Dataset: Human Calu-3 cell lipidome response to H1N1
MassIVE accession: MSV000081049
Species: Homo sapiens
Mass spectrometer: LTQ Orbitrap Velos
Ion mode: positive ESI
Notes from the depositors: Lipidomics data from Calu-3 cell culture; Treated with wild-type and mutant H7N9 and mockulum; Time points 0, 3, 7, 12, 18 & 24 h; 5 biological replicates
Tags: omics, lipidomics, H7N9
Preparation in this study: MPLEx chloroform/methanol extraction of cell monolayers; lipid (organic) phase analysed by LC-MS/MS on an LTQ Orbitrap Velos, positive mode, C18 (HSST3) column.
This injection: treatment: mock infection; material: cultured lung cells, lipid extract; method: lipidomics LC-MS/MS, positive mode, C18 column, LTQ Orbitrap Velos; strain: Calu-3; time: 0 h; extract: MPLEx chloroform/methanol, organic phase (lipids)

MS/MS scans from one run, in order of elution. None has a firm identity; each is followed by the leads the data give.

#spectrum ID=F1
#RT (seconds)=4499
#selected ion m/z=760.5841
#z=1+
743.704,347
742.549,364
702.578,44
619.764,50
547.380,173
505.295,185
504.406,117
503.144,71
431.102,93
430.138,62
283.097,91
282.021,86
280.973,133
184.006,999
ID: Best ion formula, uncertain: C42H83NO8P+. A better scan would help confirm this.

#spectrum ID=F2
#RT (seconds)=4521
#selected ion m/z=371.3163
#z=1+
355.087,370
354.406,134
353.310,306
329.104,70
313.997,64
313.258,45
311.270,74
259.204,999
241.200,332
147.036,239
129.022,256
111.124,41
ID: Best ion formula, uncertain: C22H43O4+. Much of the strong signal is not assigned to this ion.

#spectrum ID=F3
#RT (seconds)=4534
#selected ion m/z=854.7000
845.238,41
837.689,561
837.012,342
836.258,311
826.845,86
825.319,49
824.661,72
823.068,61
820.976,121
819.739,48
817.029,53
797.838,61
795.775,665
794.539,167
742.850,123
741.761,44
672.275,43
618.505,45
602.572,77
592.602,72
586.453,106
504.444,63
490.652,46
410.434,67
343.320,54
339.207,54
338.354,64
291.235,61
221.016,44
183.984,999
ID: Best ion formula, uncertain: C50H97NO7P+. Another ion of the same compound would help confirm this.

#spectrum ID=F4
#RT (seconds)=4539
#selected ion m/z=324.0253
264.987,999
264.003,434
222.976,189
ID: Formula candidates: C8H16KNO8P+ (100% of fragment height). Neutral losses: C2H4O2 to 264.003.

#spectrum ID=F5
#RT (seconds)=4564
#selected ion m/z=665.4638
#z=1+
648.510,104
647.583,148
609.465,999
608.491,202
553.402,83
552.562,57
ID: Best ion formula, uncertain: C42H64O4P+. The selected precursor is its M+2 isotope peak.

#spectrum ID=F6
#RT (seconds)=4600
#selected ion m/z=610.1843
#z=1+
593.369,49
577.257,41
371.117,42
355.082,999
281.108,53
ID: Likely siloxane background ion. A better scan would help confirm this.

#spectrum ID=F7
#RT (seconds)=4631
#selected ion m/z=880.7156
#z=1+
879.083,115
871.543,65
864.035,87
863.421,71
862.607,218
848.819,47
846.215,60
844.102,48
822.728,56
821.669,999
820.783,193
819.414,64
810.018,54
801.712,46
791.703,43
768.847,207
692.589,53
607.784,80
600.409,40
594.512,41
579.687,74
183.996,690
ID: Best ion formula, uncertain: C52H99NO7P+.

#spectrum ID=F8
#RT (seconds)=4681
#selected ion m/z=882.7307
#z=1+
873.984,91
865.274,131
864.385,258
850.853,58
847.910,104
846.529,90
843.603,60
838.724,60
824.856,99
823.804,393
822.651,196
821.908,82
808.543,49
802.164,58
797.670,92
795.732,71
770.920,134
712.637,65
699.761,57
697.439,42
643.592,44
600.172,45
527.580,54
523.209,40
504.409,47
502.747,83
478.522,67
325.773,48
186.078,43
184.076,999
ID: Best ion formula, uncertain: C52H101NO7P+.
Peak assignments: 822.651: C49H91O7P+•; 712.637: C43H87NO4P+; 184.076: C12H10NO+

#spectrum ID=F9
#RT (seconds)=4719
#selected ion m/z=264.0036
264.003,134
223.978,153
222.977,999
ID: Likely inorganic or metal-containing ion.

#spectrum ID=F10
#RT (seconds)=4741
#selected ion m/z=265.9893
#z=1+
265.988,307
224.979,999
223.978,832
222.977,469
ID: Likely inorganic or metal-containing ion.

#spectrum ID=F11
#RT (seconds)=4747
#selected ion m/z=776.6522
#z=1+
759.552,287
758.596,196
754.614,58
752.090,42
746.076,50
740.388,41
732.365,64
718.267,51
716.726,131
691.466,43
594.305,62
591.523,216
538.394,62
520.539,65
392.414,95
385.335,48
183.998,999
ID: Best ion formula, uncertain: C44H91NO7P+. A better scan would help confirm this.

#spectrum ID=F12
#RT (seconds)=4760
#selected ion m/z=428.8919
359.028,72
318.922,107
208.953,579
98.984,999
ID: Likely Tris(1,3-dichloro-2-propyl) phosphate, O=P(OC(CCl)CCl)(OC(CCl)CCl)OC(CCl)CCl or a close isomer (C9H15Cl6O4P, [M+H]+). Class: Organic phosphoric acids and derivatives.
Chance of each structure for C9H15Cl6O4P [M+H]+: Tris(1,3-dichloro-2-propyl) phosphate, O=P(OC(CCl)CCl)(OC(CCl)CCl)OC(CCl)CCl (0.40); not listed (0.60)
Peak assignments: 208.953: C3H8Cl2O4P+

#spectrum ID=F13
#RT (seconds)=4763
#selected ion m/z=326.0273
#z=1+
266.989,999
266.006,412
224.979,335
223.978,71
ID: Formula candidates: C12H12N3O4S2+ (87% of fragment height). Neutral losses: C2H4O2 to 266.006.

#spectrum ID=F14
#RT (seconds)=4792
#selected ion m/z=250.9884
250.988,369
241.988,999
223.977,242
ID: Likely inorganic or metal-containing ion.

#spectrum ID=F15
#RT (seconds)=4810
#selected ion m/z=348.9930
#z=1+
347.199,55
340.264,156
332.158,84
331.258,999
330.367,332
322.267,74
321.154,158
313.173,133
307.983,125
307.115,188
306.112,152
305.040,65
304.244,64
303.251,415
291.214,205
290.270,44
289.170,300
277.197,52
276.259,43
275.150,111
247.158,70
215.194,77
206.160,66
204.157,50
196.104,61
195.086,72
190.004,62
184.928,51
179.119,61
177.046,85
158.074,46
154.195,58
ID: Likely inorganic or metal-containing ion. A better scan would help confirm this.

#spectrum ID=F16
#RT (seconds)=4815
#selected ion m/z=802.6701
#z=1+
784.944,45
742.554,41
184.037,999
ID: Best ion formula, uncertain: C46H93NO7P+. A better scan would help confirm this.
Peak assignments: 184.037: C4H11NO5P+
